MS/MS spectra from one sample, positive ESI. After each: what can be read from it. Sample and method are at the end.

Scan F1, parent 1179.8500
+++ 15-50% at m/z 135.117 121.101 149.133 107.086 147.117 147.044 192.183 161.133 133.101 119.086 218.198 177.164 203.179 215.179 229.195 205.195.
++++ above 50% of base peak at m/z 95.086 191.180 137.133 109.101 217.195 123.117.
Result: Small ions: 137.133 C10H17+, 119.086 C9H11+, 109.101 C8H13+, 107.086 C8H11+, 95.086 C7H11+. Retention 462 s.

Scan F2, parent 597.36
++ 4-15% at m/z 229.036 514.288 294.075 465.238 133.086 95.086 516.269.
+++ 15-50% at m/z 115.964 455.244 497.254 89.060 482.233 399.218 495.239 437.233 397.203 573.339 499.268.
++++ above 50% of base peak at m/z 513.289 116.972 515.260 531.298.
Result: Small ions: 95.086 C7H11+, 89.060 C4H9O2+. Commonly read as 89.060 (polyethylene glycol unit), though other structures fit. Retention 446 s.

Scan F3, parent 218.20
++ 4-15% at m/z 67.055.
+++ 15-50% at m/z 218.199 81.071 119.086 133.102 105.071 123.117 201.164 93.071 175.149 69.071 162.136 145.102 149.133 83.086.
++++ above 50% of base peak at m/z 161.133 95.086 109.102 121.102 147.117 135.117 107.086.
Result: Not annotated. Retention 417 s.

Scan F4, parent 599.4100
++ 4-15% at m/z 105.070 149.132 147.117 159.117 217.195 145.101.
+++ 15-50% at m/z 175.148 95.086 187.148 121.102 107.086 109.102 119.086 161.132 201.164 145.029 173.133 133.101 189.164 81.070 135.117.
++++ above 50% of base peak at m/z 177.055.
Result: Small ions: 173.133 C13H17+, 119.086 C9H11+, 109.102 C8H13+, 107.086 C8H11+, 105.070 C8H9+, 95.086 C7H11+, 81.070 C6H9+. Retention 414 s.

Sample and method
Organism: Euphorbiaceae
MS platform: Q-Exactive Plus
Preparation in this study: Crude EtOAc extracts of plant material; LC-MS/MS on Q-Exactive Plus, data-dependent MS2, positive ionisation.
Setting: New Caledonia
Method: Q-Exactive Plus, ddMS2, positive mode
Extract: ethyl acetate
Material: plant crude extract
Project: New Caledonian Euphorbiaceae part2
